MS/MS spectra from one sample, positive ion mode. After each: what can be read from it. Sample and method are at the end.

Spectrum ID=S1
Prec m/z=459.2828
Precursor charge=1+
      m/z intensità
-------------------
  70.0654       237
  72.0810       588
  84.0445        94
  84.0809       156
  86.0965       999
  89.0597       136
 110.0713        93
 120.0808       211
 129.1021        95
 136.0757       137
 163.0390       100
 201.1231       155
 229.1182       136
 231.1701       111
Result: Ion formula probably C21H39N4O7+. RT 135 s.
Peak assignments: m/z 231.1701 C11H23N2O3+; m/z 229.1182 C10H17N2O4+; m/z 201.1231 C9H17N2O3+; m/z 163.0390 C9H7O3+; m/z 136.0757 C8H10NO+; m/z 129.1021 C6H13N2O+; m/z 120.0808 C8H10N+; m/z 110.0713 C5H8N3+; m/z 89.0597 C4H9O2+; m/z 86.0965 C5H12N+; m/z 84.0809 C5H10N+; m/z 84.0445 C4H6NO+; m/z 72.0810 C4H10N+; m/z 70.0654 C4H8N+

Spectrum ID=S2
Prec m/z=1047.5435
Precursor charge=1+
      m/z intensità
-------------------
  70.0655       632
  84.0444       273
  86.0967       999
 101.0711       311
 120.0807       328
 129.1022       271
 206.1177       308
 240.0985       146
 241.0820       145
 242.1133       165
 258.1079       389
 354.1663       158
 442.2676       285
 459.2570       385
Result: Likely formula C47H74N12O15 ([M+H]+, ion C47H75N12O15+). Likely class: Polypeptides. RT 135 s.
Peak assignments: m/z 258.1079 C10H16N3O5+; m/z 242.1133 C10H16N3O4+; m/z 206.1177 C12H16NO2+; m/z 129.1022 C6H13N2O+; m/z 120.0807 C8H10N+; m/z 101.0711 C4H9N2O+; m/z 86.0967 C5H12N+; m/z 84.0444 C4H6NO+; m/z 70.0655 C4H8N+

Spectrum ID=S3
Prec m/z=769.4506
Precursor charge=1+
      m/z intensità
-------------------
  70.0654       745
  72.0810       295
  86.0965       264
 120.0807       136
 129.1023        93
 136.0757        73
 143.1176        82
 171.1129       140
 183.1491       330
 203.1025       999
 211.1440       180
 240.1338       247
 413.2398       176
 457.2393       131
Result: Likely formula C35H60N8O11 ([M+H]+, ion C35H61N8O11+). Likely class: Polypeptides. RT 143 s.
Peak assignments: m/z 240.1338 C11H18N3O3+; m/z 211.1440 C11H19N2O2+; m/z 203.1025 C8H15N2O4+; m/z 183.1491 C10H19N2O+; m/z 171.1129 C8H15N2O2+; m/z 143.1176 C7H15N2O+; m/z 136.0757 C8H10NO+; m/z 129.1023 C6H13N2O+; m/z 120.0807 C8H10N+; m/z 86.0965 C5H12N+; m/z 72.0810 C4H10N+; m/z 70.0654 C4H8N+

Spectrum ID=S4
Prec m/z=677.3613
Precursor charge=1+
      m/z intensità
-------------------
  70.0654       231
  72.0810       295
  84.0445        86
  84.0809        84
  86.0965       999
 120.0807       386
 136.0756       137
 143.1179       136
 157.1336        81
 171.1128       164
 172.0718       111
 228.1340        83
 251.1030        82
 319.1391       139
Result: By mass alone: 157.1336 C8H17N2O+, 143.1179 C7H15N2O+, 120.0807 C8H10N+, 86.0965 C5H12N+, 84.0809 C5H10N+, 84.0445 C4H6NO+, 72.0810 C4H10N+, 70.0654 C4H8N+. Often a marker: 120.0807 (phenylalanine immonium), 86.0965 (leucine or isoleucine immonium), 70.0654 (proline immonium); isomers are possible. RT 146 s.

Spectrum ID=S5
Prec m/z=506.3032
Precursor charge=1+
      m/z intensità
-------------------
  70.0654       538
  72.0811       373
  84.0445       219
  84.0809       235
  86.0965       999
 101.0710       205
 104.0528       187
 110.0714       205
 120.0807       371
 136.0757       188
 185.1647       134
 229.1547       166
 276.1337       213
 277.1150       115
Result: By mass alone: 136.0757 C8H10NO+, 120.0807 C8H10N+, 101.0710 C4H9N2O+, 86.0965 C5H12N+, 84.0809 C5H10N+, 84.0445 C4H6NO+, 72.0811 C4H10N+, 70.0654 C4H8N+. Often a marker: 136.0757 (tyrosine immonium), 120.0807 (phenylalanine immonium), 86.0965 (leucine or isoleucine immonium); isomers are possible. Ranked ion formulas (unconfirmed): C27H44N3O4S+ (score 0.17, explains 96%). RT 147 s.

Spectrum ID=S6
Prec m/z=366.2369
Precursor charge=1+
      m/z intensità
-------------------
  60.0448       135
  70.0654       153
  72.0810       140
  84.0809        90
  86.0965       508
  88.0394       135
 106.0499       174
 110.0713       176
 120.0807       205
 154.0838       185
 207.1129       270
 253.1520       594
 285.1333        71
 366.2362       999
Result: Likely formula C17H33N3O4 ([M+Na]+, ion C17H33N3NaO4+). RT 147 s.
Peak assignments: m/z 366.2362 C17H33N3NaO4+ precursor; m/z 253.1520 C11H22N2NaO3+; m/z 154.0838 C6H13NNaO2+; m/z 120.0807 C8H10N+; m/z 110.0713 C5H8N3+; m/z 106.0499 C3H8NO3+; m/z 88.0394 C3H6NO2+; m/z 86.0965 C5H12N+; m/z 84.0809 C5H10N+; m/z 72.0810 C4H10N+; m/z 70.0654 C4H8N+; m/z 60.0448 C2H6NO+

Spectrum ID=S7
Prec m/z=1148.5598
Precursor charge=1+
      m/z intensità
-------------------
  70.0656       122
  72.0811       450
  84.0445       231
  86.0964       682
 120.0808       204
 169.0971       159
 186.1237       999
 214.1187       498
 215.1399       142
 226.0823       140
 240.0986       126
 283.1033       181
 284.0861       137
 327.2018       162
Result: By mass alone: 120.0808 C8H10N+, 86.0964 C5H12N+, 84.0445 C4H6NO+, 72.0811 C4H10N+, 70.0656 C4H8N+. Often a marker: 120.0808 (phenylalanine immonium), 86.0964 (leucine or isoleucine immonium), 84.0445 (glutamate or glutamine fragment); isomers are possible. RT 160 s.

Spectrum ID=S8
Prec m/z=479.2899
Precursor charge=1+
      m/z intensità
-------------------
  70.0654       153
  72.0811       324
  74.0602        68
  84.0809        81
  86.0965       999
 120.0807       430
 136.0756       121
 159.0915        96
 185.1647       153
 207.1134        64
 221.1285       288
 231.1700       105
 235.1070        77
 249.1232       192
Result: Ranked ion formulas (unconfirmed): C29H39N2O4+ (score 0.51, explains 94%). The first would be C29H38N2O4 as [M+H]+. Assuming C29H39N2O4+: main product ions: 249.1232 C13H17N2O3+, 235.1070 C12H15N2O3+, 231.1700 C11H23N2O3+, 221.1285 C12H17N2O2+, 207.1134 C11H15N2O2+, 185.1647 C10H21N2O+, 159.0915 C10H11N2+, 136.0756 C8H10NO+, 120.0807 C8H10N+, 86.0965 C5H12N+, 84.0809 C5H10N+, 74.0602 C3H8NO+, 72.0811 C4H10N+, 70.0654 C4H8N+. RT 160 s.

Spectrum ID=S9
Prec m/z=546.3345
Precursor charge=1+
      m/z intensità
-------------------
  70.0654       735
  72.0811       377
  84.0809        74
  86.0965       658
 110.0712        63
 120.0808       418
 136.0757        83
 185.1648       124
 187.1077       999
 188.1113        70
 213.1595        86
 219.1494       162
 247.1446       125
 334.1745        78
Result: By mass alone: 136.0757 C8H10NO+, 120.0808 C8H10N+, 110.0712 C5H8N3+, 86.0965 C5H12N+, 84.0809 C5H10N+, 72.0811 C4H10N+, 70.0654 C4H8N+. Often a marker: 120.0808 (phenylalanine immonium), 86.0965 (leucine or isoleucine immonium), 70.0654 (proline immonium); isomers are possible. Ranked ion formulas (unconfirmed): C30H48N3O4S+ (score 0.09, explains 95%). RT 163 s.

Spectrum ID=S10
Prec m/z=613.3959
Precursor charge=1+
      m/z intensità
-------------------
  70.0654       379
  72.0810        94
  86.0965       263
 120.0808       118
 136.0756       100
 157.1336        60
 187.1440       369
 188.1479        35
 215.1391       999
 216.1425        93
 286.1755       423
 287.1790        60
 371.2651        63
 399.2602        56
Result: [M+H]+ of C29H52N6O8; a weak lead is CCC(C)C(NC(=O)C(N)C(C)O)C(=O)NC(CC(C)C)C(=O)NC(C)C(=O)N1CCCC1C(=O)NC(C(=O)O)C(C)C or something close to it. RT 169 s.
Peak assignments: m/z 399.2602 C19H35N4O5+; m/z 371.2651 C18H35N4O4+; m/z 286.1755 C13H24N3O4+; m/z 215.1391 C10H19N2O3+; m/z 187.1440 C9H19N2O2+; m/z 157.1336 C8H17N2O+; m/z 136.0756 C8H10NO+; m/z 120.0808 C8H10N+; m/z 86.0965 C5H12N+; m/z 72.0810 C4H10N+; m/z 70.0654 C4H8N+

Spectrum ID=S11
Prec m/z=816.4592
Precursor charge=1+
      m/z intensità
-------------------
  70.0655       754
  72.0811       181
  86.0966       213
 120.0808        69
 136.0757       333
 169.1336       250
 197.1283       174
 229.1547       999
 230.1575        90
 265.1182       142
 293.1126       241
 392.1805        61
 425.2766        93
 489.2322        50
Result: By mass alone: 169.1336 C9H17N2O+, 136.0757 C8H10NO+, 120.0808 C8H10N+, 86.0966 C5H12N+, 72.0811 C4H10N+, 70.0655 C4H8N+. Often a marker: 136.0757 (tyrosine immonium), 86.0966 (leucine or isoleucine immonium), 70.0655 (proline immonium); isomers are possible. RT 178 s.

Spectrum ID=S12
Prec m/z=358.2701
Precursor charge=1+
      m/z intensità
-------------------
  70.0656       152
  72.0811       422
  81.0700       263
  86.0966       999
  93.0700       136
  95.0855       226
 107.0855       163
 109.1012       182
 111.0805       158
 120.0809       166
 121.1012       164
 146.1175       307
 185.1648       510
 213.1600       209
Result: Likely formula C18H35N3O4 ([M+H]+, ion C18H36N3O4+). Likely class: Polypeptides. A better scan would help confirm this. RT 184 s.
Peak assignments: m/z 213.1600 C11H21N2O2+; m/z 185.1648 C10H21N2O+; m/z 146.1175 C7H16NO2+; m/z 121.1012 C9H13+; m/z 120.0809 C8H10N+; m/z 111.0805 C7H11O+; m/z 109.1012 C8H13+; m/z 107.0855 C8H11+; m/z 95.0855 C7H11+; m/z 93.0700 C7H9+; m/z 86.0966 C5H12N+; m/z 81.0700 C6H9+; m/z 72.0811 C4H10N+; m/z 70.0656 C4H8N+

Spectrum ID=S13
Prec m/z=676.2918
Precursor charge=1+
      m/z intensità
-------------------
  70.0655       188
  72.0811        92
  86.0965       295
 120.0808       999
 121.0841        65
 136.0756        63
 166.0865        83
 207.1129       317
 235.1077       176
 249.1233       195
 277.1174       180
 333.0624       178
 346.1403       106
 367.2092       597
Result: By mass alone: 120.0808 C8H10N+, 86.0965 C5H12N+, 72.0811 C4H10N+, 70.0655 C4H8N+. Often a marker: 120.0808 (phenylalanine immonium), 86.0965 (leucine or isoleucine immonium), 70.0655 (proline immonium); isomers are possible. RT 185 s.

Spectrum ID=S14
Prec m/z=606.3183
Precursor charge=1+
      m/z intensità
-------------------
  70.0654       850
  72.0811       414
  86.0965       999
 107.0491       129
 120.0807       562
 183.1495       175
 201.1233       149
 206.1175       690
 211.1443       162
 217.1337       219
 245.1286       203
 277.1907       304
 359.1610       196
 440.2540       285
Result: Ion formula probably C34H44N3O7+. Another ion of the same compound would help confirm this. RT 187 s.
Peak assignments: m/z 440.2540 C25H34N3O4+; m/z 359.1610 C19H23N2O5+; m/z 277.1907 C16H25N2O2+; m/z 245.1286 C14H17N2O2+; m/z 217.1337 C13H17N2O+; m/z 211.1443 C11H19N2O2+; m/z 206.1175 C12H16NO2+; m/z 201.1233 C9H17N2O3+; m/z 183.1495 C10H19N2O+; m/z 120.0807 C8H10N+; m/z 107.0491 C7H7O+; m/z 86.0965 C5H12N+; m/z 72.0811 C4H10N+; m/z 70.0654 C4H8N+

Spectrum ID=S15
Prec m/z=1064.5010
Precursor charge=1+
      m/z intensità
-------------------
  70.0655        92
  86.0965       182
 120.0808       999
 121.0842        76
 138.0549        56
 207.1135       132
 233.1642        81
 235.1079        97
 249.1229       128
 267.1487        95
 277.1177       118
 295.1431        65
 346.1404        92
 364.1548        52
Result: By mass alone: 120.0808 C8H10N+, 86.0965 C5H12N+, 70.0655 C4H8N+. Often a marker: 120.0808 (phenylalanine immonium), 86.0965 (leucine or isoleucine immonium); isomers are possible. RT 188 s.

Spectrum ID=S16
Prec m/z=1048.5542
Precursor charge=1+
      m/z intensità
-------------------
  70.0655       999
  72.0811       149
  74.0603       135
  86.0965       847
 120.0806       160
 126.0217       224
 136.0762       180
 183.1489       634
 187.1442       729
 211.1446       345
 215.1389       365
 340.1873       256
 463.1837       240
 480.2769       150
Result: By mass alone: 136.0762 C8H10NO+, 120.0806 C8H10N+, 86.0965 C5H12N+, 74.0603 C3H8NO+, 72.0811 C4H10N+, 70.0655 C4H8N+. Often a marker: 136.0762 (tyrosine immonium), 120.0806 (phenylalanine immonium), 70.0655 (proline immonium); isomers are possible. RT 191 s.

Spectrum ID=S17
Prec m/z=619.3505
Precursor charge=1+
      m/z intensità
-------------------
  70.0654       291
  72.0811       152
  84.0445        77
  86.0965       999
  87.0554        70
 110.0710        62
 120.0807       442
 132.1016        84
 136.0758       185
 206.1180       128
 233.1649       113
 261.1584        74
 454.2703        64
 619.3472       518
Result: By mass alone: 136.0758 C8H10NO+, 120.0807 C8H10N+, 110.0710 C5H8N3+, 87.0554 C3H7N2O+, 86.0965 C5H12N+, 84.0445 C4H6NO+, 72.0811 C4H10N+, 70.0654 C4H8N+. Often a marker: 136.0758 (tyrosine immonium), 120.0807 (phenylalanine immonium), 86.0965 (leucine or isoleucine immonium); isomers are possible. RT 198 s.

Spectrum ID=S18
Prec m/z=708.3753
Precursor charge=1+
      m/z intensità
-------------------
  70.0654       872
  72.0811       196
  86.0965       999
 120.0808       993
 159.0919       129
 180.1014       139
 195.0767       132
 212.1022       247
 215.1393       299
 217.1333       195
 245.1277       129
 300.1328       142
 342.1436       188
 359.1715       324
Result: Ion formula probably C41H50N5O6+. RT 199 s.
Peak assignments: m/z 359.1715 C18H23N4O4+; m/z 342.1436 C18H20N3O4+; m/z 300.1328 C16H18N3O3+; m/z 245.1277 C14H17N2O2+; m/z 217.1333 C13H17N2O+; m/z 215.1393 C10H19N2O3+; m/z 212.1022 C9H14N3O3+; m/z 195.0767 C9H11N2O3+; m/z 180.1014 C10H14NO2+; m/z 159.0919 C10H11N2+; m/z 120.0808 C8H10N+; m/z 86.0965 C5H12N+; m/z 72.0811 C4H10N+; m/z 70.0654 C4H8N+

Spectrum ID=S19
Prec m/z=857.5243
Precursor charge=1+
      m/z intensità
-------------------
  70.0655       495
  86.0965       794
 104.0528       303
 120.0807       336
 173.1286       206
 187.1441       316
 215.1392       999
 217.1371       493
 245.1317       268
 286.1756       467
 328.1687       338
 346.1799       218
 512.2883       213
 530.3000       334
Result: By mass alone: 120.0807 C8H10N+, 86.0965 C5H12N+, 70.0655 C4H8N+. Often a marker: 120.0807 (phenylalanine immonium), 86.0965 (leucine or isoleucine immonium), 70.0655 (proline immonium); isomers are possible. RT 201 s.

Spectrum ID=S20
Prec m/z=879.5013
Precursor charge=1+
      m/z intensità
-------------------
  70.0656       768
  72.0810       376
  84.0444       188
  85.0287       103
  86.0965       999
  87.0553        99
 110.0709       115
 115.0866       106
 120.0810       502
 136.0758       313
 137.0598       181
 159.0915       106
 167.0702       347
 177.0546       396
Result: By mass alone: 159.0915 C10H11N2+, 136.0758 C8H10NO+, 120.0810 C8H10N+, 115.0866 C5H11N2O+, 110.0709 C5H8N3+, 87.0553 C3H7N2O+, 86.0965 C5H12N+, 85.0287 C4H5O2+, 84.0444 C4H6NO+, 72.0810 C4H10N+, 70.0656 C4H8N+. Often a marker: 136.0758 (tyrosine immonium), 120.0810 (phenylalanine immonium), 86.0965 (leucine or isoleucine immonium); isomers are possible. RT 201 s.

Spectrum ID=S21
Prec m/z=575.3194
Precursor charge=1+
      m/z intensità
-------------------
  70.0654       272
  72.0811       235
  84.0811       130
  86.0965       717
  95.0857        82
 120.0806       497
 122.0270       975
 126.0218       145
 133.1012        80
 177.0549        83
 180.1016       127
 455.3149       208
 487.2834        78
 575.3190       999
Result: Ion formula probably C33H43N4O5+. Another ion of the same compound would help confirm this. RT 208 s.
Peak assignments: m/z 575.3190 C33H43N4O5+ precursor; m/z 180.1016 C10H14NO2+; m/z 177.0549 C10H9O3+; m/z 133.1012 C10H13+; m/z 120.0806 C8H10N+; m/z 95.0857 C7H11+; m/z 86.0965 C5H12N+; m/z 84.0811 C5H10N+; m/z 72.0811 C4H10N+; m/z 70.0654 C4H8N+

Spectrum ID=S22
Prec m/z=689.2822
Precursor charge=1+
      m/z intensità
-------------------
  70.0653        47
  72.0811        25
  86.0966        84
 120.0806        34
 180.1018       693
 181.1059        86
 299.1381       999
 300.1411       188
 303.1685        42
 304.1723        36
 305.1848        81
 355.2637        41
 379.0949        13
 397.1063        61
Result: By mass alone: 86.0966 C5H12N+. Ranked ion formulas (unconfirmed): C39H42N2NaO8+ (score 0.17, explains 94%). RT 218 s.

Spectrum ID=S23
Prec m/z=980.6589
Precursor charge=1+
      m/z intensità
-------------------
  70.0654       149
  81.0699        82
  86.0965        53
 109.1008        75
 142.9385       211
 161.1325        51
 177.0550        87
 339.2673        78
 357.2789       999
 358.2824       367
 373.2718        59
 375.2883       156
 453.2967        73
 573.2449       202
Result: By mass alone: 161.1325 C12H17+, 109.1008 C8H13+, 86.0965 C5H12N+, 81.0699 C6H9+, 70.0654 C4H8N+. RT 258 s.

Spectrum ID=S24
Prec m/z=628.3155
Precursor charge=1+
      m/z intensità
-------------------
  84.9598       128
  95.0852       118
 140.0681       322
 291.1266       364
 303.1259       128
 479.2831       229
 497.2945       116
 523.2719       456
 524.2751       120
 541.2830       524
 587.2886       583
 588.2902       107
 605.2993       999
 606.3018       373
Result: By mass alone: 95.0852 C7H11+. RT 266 s.

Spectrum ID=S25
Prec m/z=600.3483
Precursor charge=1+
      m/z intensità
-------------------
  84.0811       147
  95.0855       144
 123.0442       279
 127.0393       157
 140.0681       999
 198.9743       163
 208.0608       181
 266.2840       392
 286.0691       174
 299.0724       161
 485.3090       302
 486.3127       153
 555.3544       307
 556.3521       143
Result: By mass alone: 127.0393 C6H7O3+, 123.0442 C7H7O2+, 95.0855 C7H11+, 84.0811 C5H10N+. RT 310 s.

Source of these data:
Species: Mus musculus
Mass spectrometer: Q Exactive
Preparation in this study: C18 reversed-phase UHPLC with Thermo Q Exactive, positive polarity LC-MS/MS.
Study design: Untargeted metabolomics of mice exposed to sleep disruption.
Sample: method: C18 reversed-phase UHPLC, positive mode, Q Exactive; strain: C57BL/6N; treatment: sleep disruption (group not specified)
Project: ONR MouseStudy
Tags: Sleep disruption
